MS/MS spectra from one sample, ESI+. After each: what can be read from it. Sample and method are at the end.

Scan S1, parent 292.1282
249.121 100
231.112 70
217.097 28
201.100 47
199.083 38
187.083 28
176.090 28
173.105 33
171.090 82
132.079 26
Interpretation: Mass differences fit C2H5NO2 to 217.097. Low-mass fragments fit 173.105 C11H13N2+, 171.090 C11H11N2+, 132.079 C9H10N+. No formula scored well. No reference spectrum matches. Elutes at 0.9 min.

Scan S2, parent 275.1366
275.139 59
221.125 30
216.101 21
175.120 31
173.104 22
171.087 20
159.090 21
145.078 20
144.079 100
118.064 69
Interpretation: Low-mass fragments fit 159.090 C10H11N2+, 118.064 C8H8N+. Possible markers: 159.090 (tryptophan immonium). No formula scored well. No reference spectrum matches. Elutes at 0.9 min.

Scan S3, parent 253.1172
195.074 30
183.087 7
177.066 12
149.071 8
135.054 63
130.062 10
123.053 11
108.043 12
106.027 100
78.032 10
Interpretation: Low-mass fragments fit 108.043 C6H6NO+. No formula scored well. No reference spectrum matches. Elutes at 0.9 min.

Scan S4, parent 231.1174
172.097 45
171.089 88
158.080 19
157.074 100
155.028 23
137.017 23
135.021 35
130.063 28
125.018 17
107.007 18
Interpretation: No formula scored well. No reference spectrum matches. Elutes at 0.7 min.

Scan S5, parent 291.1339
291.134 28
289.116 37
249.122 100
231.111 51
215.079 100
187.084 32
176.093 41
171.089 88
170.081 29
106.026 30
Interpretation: No formula scored well. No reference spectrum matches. Elutes at 0.9 min.

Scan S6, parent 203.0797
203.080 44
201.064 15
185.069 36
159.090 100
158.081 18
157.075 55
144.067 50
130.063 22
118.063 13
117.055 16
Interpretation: C11H11N2O2+; most likely C11H10N2O2 as [M+H]+. No structure assigned. This scan alone may not settle the call. (p = 0.82). Elutes at 0.7 min.
Candidates for C11H10N2O2 [M+H]+, with the chance of each: 0.07 Vasicinone, O=c1c2ccccc2nc2n1CCC2O | 0.04 2-amino-3-(1H-indol-3-yl)prop-2-enoic acid, NC(=Cc1c[nH]c2ccccc12)C(=O)O | 0.89 other
Peaks: 203.080: precursor | 185.069: C11H9N2O+ | 159.090: C10H11N2+ | 157.075: C10H9N2+ | 144.067: C9H8N2+• | 118.063: C8H8N+ | 117.055: C8H7N+•

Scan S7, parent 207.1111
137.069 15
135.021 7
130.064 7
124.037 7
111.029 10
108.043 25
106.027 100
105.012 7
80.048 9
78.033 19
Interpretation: C11H15N2O2+; most likely C11H14N2O2 as [M+H]+. No structure assigned. (p = 0.83). Elutes at 0.6 min.
Peaks: 137.069: C7H9N2O+ | 124.037: C6H6NO2+ | 108.043: C6H6NO+ | 106.027: C6H4NO+ | 80.048: C5H6N+ | 78.033: C5H4N+

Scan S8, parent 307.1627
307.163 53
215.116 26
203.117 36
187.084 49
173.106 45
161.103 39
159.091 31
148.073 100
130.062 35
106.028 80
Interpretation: No formula scored well. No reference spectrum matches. Elutes at 0.9 min.

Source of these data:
Species: Mus musculus
MS platform: maXis
Study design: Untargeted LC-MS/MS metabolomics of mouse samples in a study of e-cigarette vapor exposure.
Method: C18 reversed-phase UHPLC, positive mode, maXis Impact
Extract: methanol
Title: SEED - - E-cig
Repository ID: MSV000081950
